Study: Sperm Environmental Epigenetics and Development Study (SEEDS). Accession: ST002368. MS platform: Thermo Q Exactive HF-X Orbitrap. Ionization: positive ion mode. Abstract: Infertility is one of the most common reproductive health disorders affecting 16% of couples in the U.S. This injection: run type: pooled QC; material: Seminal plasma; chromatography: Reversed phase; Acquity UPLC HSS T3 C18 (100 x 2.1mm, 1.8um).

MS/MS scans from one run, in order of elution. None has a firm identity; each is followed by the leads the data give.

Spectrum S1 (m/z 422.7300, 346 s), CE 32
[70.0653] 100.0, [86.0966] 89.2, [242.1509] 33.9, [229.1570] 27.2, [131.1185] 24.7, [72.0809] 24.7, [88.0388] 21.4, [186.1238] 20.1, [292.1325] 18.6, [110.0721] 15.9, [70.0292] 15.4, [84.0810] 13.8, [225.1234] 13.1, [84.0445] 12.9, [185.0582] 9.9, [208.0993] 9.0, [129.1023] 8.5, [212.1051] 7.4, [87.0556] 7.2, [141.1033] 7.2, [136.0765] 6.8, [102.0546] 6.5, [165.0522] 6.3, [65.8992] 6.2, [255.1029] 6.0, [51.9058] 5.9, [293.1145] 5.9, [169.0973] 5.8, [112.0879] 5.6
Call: Low-mass fragments fit 169.0973 C8H13N2O2+, 131.1185 C6H15N2O+, 129.1023 C6H13N2O+, 102.0546 C4H8NO2+, 87.0556 C3H7N2O+, 86.0966 C5H12N+, 84.0810 C5H10N+, 84.0445 C4H6NO+, 72.0809 C4H10N+, 70.0653 C4H8N+, 70.0292 C3H4NO+. The spectrum may be mixed.

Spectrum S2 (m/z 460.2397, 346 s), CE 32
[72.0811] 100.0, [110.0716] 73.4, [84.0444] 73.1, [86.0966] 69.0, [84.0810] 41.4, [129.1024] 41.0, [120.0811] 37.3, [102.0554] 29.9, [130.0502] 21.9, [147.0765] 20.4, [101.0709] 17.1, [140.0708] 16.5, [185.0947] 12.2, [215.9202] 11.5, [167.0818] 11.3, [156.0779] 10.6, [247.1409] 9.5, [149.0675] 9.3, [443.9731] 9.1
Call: Tentative composition C19H34N5O8+. This spectrum alone may not be enough to confirm it. Estimated probability 0.61. The spectrum may be mixed.
Peak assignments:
247.1409 C9H19N4O4+
185.0947 C11H11N3+•
167.0818 C8H11N2O2+
147.0765 C5H11N2O3+
140.0708 C7H10NO2+
130.0502 C5H8NO3+
129.1024 C6H13N2O+
120.0811 C8H10N+
110.0716 C5H8N3+
102.0554 C4H8NO2+
101.0709 C4H9N2O+
86.0966 C5H12N+
84.0810 C5H10N+
84.0444 C4H6NO+
72.0811 C4H10N+

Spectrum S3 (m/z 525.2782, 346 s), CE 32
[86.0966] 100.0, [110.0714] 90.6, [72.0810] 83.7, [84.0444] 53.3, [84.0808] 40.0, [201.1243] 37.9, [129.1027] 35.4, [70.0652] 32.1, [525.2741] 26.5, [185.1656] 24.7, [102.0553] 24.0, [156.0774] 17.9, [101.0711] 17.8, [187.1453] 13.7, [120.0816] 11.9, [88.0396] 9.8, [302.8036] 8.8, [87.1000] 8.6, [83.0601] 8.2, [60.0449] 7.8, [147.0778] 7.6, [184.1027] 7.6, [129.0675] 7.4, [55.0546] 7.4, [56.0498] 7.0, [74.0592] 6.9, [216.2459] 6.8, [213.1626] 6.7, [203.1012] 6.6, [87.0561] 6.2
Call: Low-mass fragments fit 129.1027 C6H13N2O+, 110.0714 C5H8N3+, 102.0553 C4H8NO2+, 101.0711 C4H9N2O+, 88.0396 C3H6NO2+, 86.0966 C5H12N+, 84.0808 C5H10N+, 84.0444 C4H6NO+, 83.0601 C4H7N2+, 72.0810 C4H10N+, 70.0652 C4H8N+, 60.0449 C2H6NO+, 56.0498 C3H6N+, 55.0546 C4H7+. The spectrum may be mixed.

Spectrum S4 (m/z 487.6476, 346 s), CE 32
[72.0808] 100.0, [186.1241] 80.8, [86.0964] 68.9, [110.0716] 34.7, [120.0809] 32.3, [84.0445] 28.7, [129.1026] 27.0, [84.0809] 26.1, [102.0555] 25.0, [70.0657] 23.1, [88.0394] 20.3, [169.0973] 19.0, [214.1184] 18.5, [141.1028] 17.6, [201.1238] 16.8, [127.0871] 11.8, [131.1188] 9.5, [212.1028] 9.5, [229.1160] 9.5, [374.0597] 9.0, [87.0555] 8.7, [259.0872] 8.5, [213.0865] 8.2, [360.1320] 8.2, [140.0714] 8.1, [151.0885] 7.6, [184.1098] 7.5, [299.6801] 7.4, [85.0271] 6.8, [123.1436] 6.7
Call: Low-mass fragments fit 169.0973 C8H13N2O2+, 141.1028 C7H13N2O+, 129.1026 C6H13N2O+, 127.0871 C6H11N2O+, 120.0809 C8H10N+, 110.0716 C5H8N3+, 102.0555 C4H8NO2+, 88.0394 C3H6NO2+, 87.0555 C3H7N2O+, 86.0964 C5H12N+, 84.0809 C5H10N+, 84.0445 C4H6NO+, 72.0808 C4H10N+, 70.0657 C4H8N+. The spectrum may be mixed.

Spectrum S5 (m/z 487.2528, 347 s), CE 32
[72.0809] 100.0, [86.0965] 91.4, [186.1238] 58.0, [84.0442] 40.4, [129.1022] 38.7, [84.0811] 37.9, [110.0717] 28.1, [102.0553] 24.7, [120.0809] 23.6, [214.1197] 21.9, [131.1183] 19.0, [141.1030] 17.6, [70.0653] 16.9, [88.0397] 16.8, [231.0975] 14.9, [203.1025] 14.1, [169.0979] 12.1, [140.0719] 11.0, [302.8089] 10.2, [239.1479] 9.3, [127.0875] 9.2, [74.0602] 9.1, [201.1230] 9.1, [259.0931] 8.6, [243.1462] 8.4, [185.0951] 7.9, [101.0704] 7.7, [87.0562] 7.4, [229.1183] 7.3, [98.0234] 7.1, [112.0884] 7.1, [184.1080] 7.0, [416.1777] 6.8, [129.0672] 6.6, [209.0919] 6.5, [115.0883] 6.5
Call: Low-mass fragments fit 169.0979 C8H13N2O2+, 131.1183 C6H15N2O+, 129.1022 C6H13N2O+, 120.0809 C8H10N+, 110.0717 C5H8N3+, 102.0553 C4H8NO2+, 101.0704 C4H9N2O+, 98.0234 C4H4NO2+, 88.0397 C3H6NO2+, 86.0965 C5H12N+, 84.0811 C5H10N+, 84.0442 C4H6NO+, 74.0602 C3H8NO+, 72.0809 C4H10N+, 70.0653 C4H8N+. The spectrum may be mixed.

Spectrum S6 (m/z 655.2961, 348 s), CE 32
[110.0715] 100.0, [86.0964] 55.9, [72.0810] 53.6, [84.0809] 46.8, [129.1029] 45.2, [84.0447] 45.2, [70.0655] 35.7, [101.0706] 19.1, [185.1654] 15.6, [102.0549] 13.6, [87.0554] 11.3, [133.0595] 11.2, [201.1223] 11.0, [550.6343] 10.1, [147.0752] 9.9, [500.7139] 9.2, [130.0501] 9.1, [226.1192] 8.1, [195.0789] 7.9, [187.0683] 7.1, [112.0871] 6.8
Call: Low-mass fragments fit 130.0501 C5H8NO3+, 129.1029 C6H13N2O+, 112.0871 C5H10N3+, 110.0715 C5H8N3+, 102.0549 C4H8NO2+, 101.0706 C4H9N2O+, 87.0554 C3H7N2O+, 86.0964 C5H12N+, 84.0809 C5H10N+, 84.0447 C4H6NO+, 72.0810 C4H10N+, 70.0655 C4H8N+. The spectrum may be mixed.

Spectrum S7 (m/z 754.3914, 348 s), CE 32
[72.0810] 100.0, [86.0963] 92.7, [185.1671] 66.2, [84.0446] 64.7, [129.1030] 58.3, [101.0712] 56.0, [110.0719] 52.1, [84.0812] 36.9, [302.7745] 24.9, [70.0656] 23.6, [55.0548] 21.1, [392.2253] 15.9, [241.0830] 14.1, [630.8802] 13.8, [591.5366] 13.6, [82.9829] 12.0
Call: Low-mass fragments fit 101.0712 C4H9N2O+, 86.0963 C5H12N+, 84.0812 C5H10N+, 84.0446 C4H6NO+, 72.0810 C4H10N+, 70.0656 C4H8N+, 55.0548 C4H7+. The spectrum may be mixed.

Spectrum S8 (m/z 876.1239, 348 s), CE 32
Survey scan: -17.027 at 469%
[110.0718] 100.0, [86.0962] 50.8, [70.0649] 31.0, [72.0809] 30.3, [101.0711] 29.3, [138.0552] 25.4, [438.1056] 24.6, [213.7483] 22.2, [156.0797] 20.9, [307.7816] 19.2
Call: Low-mass fragments fit 138.0552 C7H8NO2+, 101.0711 C4H9N2O+, 86.0962 C5H12N+, 72.0809 C4H10N+, 70.0649 C4H8N+.

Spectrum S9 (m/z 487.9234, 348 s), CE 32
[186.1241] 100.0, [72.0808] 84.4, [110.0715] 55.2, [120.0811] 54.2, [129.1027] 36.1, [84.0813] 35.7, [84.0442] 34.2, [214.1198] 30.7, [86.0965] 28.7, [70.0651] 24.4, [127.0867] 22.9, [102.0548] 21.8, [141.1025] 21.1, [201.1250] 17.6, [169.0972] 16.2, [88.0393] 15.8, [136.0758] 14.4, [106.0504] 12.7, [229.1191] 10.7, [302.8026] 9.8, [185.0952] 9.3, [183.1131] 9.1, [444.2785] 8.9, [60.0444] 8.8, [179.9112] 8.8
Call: Low-mass fragments fit 169.0972 C8H13N2O2+, 141.1025 C7H13N2O+, 136.0758 C8H10NO+, 129.1027 C6H13N2O+, 127.0867 C6H11N2O+, 120.0811 C8H10N+, 110.0715 C5H8N3+, 106.0504 C3H8NO3+, 102.0548 C4H8NO2+, 88.0393 C3H6NO2+, 86.0965 C5H12N+, 84.0813 C5H10N+, 84.0442 C4H6NO+, 72.0808 C4H10N+, 70.0651 C4H8N+, 60.0444 C2H6NO+. The spectrum may be mixed.

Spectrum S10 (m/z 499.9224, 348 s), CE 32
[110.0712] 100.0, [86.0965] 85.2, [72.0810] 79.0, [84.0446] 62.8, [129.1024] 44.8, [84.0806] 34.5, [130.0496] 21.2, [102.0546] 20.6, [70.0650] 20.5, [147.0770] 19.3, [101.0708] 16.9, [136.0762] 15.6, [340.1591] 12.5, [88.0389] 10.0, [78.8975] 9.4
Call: Low-mass fragments fit 147.0770 C5H11N2O3+, 136.0762 C8H10NO+, 130.0496 C5H8NO3+, 129.1024 C6H13N2O+, 110.0712 C5H8N3+, 102.0546 C4H8NO2+, 101.0708 C4H9N2O+, 88.0389 C3H6NO2+, 86.0965 C5H12N+, 84.0806 C5H10N+, 84.0446 C4H6NO+, 72.0810 C4H10N+, 70.0650 C4H8N+. The spectrum may be mixed.

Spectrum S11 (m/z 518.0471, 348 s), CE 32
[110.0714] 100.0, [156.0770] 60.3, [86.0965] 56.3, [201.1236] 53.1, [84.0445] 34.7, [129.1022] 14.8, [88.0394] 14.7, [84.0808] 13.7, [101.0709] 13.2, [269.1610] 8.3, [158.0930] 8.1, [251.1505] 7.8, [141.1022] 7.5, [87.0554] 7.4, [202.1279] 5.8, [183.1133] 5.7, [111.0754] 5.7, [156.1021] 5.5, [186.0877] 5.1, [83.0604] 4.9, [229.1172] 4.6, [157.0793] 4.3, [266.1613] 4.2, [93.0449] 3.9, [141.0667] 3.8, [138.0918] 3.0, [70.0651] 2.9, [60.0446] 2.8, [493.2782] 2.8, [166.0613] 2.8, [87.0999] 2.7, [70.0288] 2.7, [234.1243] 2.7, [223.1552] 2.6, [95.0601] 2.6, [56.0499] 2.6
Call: Low-mass fragments fit 158.0930 C6H12N3O2+, 156.1021 C8H14NO2+, 156.0770 C6H10N3O2+, 141.1022 C7H13N2O+, 129.1022 C6H13N2O+, 110.0714 C5H8N3+, 101.0709 C4H9N2O+, 88.0394 C3H6NO2+, 87.0554 C3H7N2O+, 86.0965 C5H12N+, 84.0808 C5H10N+, 84.0445 C4H6NO+. The spectrum may be mixed.

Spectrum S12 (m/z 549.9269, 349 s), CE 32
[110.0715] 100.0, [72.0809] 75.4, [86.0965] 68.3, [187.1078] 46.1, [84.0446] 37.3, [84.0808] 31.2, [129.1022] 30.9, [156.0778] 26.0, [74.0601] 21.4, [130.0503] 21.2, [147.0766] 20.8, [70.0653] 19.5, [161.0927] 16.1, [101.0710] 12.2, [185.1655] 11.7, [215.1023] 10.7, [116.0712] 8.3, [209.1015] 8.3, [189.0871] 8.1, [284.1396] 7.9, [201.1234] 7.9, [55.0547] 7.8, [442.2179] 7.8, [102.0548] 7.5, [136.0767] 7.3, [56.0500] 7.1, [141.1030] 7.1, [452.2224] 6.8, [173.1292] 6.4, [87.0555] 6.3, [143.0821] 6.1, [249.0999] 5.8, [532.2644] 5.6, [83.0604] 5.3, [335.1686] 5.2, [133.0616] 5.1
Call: Low-mass fragments fit 173.1292 C8H17N2O2+, 161.0927 C6H13N2O3+, 147.0766 C5H11N2O3+, 143.0821 C6H11N2O2+, 130.0503 C5H8NO3+, 129.1022 C6H13N2O+, 116.0712 C5H10NO2+, 110.0715 C5H8N3+, 102.0548 C4H8NO2+, 101.0710 C4H9N2O+, 87.0555 C3H7N2O+, 86.0965 C5H12N+, 84.0808 C5H10N+, 84.0446 C4H6NO+, 83.0604 C4H7N2+, 74.0601 C3H8NO+, 72.0809 C4H10N+, 70.0653 C4H8N+, 56.0500 C3H6N+, 55.0547 C4H7+.

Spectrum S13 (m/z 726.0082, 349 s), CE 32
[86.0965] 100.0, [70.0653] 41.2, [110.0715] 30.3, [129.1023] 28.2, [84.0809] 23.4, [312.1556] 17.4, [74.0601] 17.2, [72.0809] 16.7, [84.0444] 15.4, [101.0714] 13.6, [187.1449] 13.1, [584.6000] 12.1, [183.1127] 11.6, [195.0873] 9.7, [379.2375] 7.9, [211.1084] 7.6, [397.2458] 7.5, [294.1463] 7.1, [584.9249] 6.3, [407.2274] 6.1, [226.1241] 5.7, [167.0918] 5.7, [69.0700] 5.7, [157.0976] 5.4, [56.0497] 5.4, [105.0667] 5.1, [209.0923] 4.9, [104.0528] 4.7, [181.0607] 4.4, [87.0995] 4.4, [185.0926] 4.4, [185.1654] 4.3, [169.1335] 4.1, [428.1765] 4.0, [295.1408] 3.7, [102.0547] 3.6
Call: Low-mass fragments fit 167.0918 C6H15O5+, 157.0976 C7H13N2O2+, 129.1023 C6H13N2O+, 110.0715 C5H8N3+, 101.0714 C4H9N2O+, 86.0965 C5H12N+, 84.0809 C5H10N+, 84.0444 C4H6NO+, 74.0601 C3H8NO+, 72.0809 C4H10N+, 70.0653 C4H8N+, 69.0700 C5H9+, 56.0497 C3H6N+. The spectrum may be mixed.

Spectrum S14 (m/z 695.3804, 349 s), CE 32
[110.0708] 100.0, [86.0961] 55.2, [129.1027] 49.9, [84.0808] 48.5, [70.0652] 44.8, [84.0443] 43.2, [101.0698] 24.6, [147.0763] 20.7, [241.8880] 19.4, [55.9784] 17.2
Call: Low-mass fragments fit 147.0763 C5H11N2O3+, 129.1027 C6H13N2O+, 110.0708 C5H8N3+, 86.0961 C5H12N+, 84.0808 C5H10N+, 84.0443 C4H6NO+, 70.0652 C4H8N+. The spectrum may be mixed.

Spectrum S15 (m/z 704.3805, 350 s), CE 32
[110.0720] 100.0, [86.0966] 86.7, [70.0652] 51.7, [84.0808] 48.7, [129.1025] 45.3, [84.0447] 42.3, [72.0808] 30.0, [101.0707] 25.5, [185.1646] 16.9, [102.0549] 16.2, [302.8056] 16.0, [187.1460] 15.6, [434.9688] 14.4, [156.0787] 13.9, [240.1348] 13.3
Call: Low-mass fragments fit 129.1025 C6H13N2O+, 102.0549 C4H8NO2+, 101.0707 C4H9N2O+, 86.0966 C5H12N+, 84.0808 C5H10N+, 84.0447 C4H6NO+, 72.0808 C4H10N+, 70.0652 C4H8N+. The spectrum may be mixed.

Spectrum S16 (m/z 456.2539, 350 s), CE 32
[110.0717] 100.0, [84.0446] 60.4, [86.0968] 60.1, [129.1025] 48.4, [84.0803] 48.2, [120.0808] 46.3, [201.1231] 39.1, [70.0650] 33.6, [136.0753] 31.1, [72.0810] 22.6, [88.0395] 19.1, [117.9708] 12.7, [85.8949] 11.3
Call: Low-mass fragments fit 129.1025 C6H13N2O+, 120.0808 C8H10N+, 110.0717 C5H8N3+, 88.0395 C3H6NO2+, 86.0968 C5H12N+, 84.0803 C5H10N+, 84.0446 C4H6NO+, 72.0810 C4H10N+, 70.0650 C4H8N+.
